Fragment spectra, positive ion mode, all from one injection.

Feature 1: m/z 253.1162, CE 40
{"peak_list": [[96.0811, 34, "C6H10N+"], [121.0289, 27, "C7H5O2+"], [125.0713, 67, "C6H9N2O+"], [141.1025, 32, "C7H13N2O+"], [151.0481, 100, "C5H8N2NaO2+"], [152.0322, 50, "C5H7NNaO3+"], [169.0588, 28, "C5H10N2NaO3+"], [173.0795, 41, "C6H14NaO4+"], [198.0157, 68], [225.1089, 45]]}
Result: Likely valerylglutamine, CCCCC(=O)NC(CCC(N)=O)C(=O)O or a close isomer (C10H18N2O4, [M+Na]+). Likely class: Carboxylic acids and derivatives.
Ranked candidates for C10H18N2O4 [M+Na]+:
  0.16 valerylglutamine, CCCCC(=O)NC(CCC(N)=O)C(=O)O
  0.04 isovalerylglutamine, CC(C)CC(=O)NC(CCC(N)=O)C(=O)O
  0.80 not listed

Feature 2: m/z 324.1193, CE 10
{"peak_list": [[114.0664, 48, "C4H8N3O+"], [148.0371, 10], [252.0182, 3], [270.0288, 3], [324.1193, 100, "C14H18N3O6+ precursor"]]}
Result: Ion formula probably C14H18N3O6+. This scan alone may not settle the call.

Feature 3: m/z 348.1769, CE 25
{"peak_list": [[86.0967, 28, "C5H12N+"], [120.0658, 12, "C4H10NO3+"], [121.0286, 18, "C7H5O2+"], [134.0602, 7, "C8H8NO+"], [171.0654, 25, "C8H11O4+"], [172.0687, 33], [172.0969, 6, "C8H14NO3+"], [201.1236, 100, "C9H17N2O3+"], [252.0182, 8], [305.0591, 6]]}
Result: Likely formula C14H25N3O7 ([M+H]+, ion C14H26N3O7+).
Ranked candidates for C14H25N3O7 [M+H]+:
  0.15 Asp-Ile-Thr, CCC(C)C(NC(=O)C(N)CC(=O)O)C(=O)NC(C(=O)O)C(C)O
  0.10 Asp-Leu-Thr, CC(C)CC(NC(=O)C(N)CC(=O)O)C(=O)NC(C(=O)O)C(C)O
  0.08 Ile-Asp-Thr, CCC(C)C(N)C(=O)NC(CC(=O)O)C(=O)NC(C(=O)O)C(C)O
  0.67 not listed

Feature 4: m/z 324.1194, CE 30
{"peak_list": [[114.0663, 100, "C4H8N3O+"]]}
Result: Ion formula probably C14H18N3O6+. This scan alone may not settle the call.

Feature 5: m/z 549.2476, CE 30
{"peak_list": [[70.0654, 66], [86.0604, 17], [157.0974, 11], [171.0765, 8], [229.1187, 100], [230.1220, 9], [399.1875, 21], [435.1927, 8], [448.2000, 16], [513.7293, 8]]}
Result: Small ions: 171.0765 C7H11N2O3+, 157.0974 C7H13N2O2+, 86.0604 C4H8NO+, 70.0654 C4H8N+. Often a marker: 70.0654 (proline immonium); isomers are possible.

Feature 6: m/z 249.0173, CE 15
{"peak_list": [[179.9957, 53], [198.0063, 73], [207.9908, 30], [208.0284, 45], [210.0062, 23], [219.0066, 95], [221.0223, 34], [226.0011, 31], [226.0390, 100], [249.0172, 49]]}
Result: Mass differences fit CO to 221.0223, CH2O to 219.0066.

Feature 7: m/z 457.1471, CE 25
{"peak_list": [[58.0653, 14, "C3H8N+"], [120.0812, 22, "C8H10N+"], [121.0288, 14, "C7H5O2+"], [235.1082, 100, "C12H15N2O3+"], [263.1031, 20, "C13H15N2O4+"], [281.1072, 50], [306.0980, 14, "C15H16NO6+"], [324.1089, 17, "C15H18NO7+"], [378.0036, 24], [439.1356, 25, "C19H23N2O10+"]]}
Result: Likely formula C19H24N2O11 ([M+H]+, ion C19H25N2O11+). This scan alone may not settle the call.

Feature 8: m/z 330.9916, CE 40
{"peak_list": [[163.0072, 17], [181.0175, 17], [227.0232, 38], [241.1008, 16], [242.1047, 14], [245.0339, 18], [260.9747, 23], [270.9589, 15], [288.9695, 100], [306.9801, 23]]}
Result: Likely inorganic or metal-containing ion. This scan alone may not settle the call.

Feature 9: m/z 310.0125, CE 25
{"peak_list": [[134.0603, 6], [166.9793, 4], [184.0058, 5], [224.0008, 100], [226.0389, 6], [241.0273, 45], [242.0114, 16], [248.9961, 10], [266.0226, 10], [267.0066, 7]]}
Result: Likely metal adduct ion.

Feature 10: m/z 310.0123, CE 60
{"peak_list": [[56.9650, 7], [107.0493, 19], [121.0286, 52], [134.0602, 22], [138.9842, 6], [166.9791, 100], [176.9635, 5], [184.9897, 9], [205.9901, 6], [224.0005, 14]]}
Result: Probably not a sample metabolite as such: calcium adduct ion, CaC9H15O7Cl+.

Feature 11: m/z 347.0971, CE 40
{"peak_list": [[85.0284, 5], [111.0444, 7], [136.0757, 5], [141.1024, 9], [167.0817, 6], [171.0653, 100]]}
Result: Mass differences fit C6H8O6 to 171.0653. Small ions: 171.0653 C8H11O4+, 167.0817 C8H11N2O2+, 141.1024 C7H13N2O+, 111.0444 C6H7O2+.

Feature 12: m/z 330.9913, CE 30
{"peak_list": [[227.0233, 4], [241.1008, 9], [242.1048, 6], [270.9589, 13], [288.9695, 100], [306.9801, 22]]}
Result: Likely inorganic or metal-containing ion.

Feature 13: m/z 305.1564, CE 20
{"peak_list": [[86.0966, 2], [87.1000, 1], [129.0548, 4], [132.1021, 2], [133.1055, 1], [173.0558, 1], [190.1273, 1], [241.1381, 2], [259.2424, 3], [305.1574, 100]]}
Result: Small ions: 86.0966 C5H12N+. Often a marker: 86.0966 (leucine or isoleucine immonium); isomers are possible.

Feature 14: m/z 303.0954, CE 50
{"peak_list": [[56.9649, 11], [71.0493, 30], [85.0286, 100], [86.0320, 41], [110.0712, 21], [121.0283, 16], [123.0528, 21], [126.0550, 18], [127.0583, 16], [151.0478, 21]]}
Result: Small ions: 126.0550 C6H8NO2+, 121.0283 C7H5O2+, 110.0712 C5H8N3+, 85.0286 C4H5O2+, 71.0493 C4H7O+. Often a marker: 110.0712 (histidine immonium); isomers are possible.

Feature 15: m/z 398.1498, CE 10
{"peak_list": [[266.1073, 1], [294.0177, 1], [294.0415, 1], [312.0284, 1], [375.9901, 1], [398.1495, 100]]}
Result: Ion formula C16H24N5O5S+; adduct and structure open. This scan alone may not settle the call.

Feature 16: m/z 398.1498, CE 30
{"peak_list": [[266.1073, 100, "C11H16N5OS+"], [398.1496, 19, "C16H24N5O5S+ precursor"]]}
Result: [M+H]+ of C16H23N5O5S; a weak lead is 2-Methylthioribosyl-trans-zeatin, CSc1nc(NCC=C(C)CO)c2ncn(C3OC(CO)C(O)C3O)c2n1 or something close to it.
Ranked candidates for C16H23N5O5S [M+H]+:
  0.39 2-Methylthioribosyl-trans-zeatin, CSc1nc(NCC=C(C)CO)c2ncn(C3OC(CO)C(O)C3O)c2n1
  0.61 not listed

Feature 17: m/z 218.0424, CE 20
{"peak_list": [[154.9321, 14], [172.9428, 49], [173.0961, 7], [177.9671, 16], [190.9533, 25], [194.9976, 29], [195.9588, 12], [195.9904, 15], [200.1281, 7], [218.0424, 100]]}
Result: No annotation.

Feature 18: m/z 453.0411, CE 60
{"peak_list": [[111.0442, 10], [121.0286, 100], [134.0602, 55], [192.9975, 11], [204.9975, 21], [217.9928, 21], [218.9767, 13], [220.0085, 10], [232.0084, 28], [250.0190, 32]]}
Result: Small ions: 111.0442 C6H7O2+. Ranked ion formulas (unconfirmed): C17H18BrN4O6+ 0.20.

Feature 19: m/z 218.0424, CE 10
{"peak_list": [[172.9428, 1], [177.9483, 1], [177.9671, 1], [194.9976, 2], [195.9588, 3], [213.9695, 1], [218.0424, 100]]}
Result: Likely inorganic or metal-containing ion.

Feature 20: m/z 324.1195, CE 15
{"peak_list": [[114.0664, 100, "C4H8N3O+"], [148.0372, 11], [252.0184, 4], [324.1195, 45, "C14H18N3O6+ precursor"]]}
Result: Ion formula probably C14H18N3O6+. This scan alone may not settle the call.

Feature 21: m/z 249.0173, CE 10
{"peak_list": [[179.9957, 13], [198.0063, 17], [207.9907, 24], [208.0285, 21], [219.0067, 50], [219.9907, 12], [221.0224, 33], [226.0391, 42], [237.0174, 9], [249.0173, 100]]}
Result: Mass differences fit CO to 221.0224, CH2O to 219.0067.

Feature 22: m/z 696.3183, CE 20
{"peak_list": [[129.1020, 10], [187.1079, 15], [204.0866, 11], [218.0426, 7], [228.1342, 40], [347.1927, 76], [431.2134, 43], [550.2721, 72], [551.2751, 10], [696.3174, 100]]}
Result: Small ions: 129.1020 C6H13N2O+.

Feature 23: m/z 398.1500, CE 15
{"peak_list": [[266.1074, 8, "C11H16N5OS+"], [294.0178, 1], [294.0414, 1, "C11H10N4O4S+•"], [398.1497, 100, "C16H24N5O5S+ precursor"]]}
Result: Likely formula C16H23N5O5S ([M+H]+, ion C16H24N5O5S+).
Ranked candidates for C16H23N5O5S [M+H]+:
  0.45 2-Methylthioribosyl-trans-zeatin, CSc1nc(NCC=C(C)CO)c2ncn(C3OC(CO)C(O)C3O)c2n1
  0.55 not listed

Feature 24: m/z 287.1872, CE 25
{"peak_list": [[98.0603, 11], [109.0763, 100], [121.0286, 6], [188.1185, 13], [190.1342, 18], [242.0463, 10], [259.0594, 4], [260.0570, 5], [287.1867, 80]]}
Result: Small ions: 109.0763 C6H9N2+, 98.0603 C5H8NO+. Ranked ion formulas (unconfirmed): C16H23N4O+ 0.48.

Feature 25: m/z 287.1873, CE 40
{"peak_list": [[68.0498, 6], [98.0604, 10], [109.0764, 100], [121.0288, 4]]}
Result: Small ions: 109.0764 C6H9N2+, 98.0604 C5H8NO+, 68.0498 C4H6N+. Ranked ion formulas (unconfirmed): C16H23N4O+ 0.24.

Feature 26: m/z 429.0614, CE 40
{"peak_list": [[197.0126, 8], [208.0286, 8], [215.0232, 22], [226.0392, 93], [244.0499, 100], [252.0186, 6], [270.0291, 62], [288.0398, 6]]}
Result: Not annotated.

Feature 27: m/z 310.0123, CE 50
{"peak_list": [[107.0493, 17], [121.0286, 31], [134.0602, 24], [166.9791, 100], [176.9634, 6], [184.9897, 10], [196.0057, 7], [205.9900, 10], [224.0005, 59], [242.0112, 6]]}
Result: Probably not a sample metabolite as such: calcium adduct ion, CaC9H15O7Cl+.

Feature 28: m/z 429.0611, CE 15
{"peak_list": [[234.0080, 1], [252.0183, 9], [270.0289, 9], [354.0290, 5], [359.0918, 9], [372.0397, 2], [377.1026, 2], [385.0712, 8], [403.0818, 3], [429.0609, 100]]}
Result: Mass differences fit CO2 to 385.0712, C2H5NO2 to 354.0290.

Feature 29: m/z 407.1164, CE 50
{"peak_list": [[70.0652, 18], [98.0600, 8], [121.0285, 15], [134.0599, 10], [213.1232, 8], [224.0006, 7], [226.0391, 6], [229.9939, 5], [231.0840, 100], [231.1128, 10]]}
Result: Mass differences fit C6H8O6 to 231.0840. Small ions: 134.0599 C8H8NO+, 98.0600 C5H8NO+, 70.0652 C4H8N+. Often a marker: 70.0652 (proline immonium); isomers are possible.

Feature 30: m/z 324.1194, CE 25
{"peak_list": [[114.0664, 100, "C4H8N3O+"], [148.0372, 5]]}
Result: Ion formula probably C14H18N3O6+. This scan alone may not settle the call.

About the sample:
Source given for the study: Homo sapiens
Study: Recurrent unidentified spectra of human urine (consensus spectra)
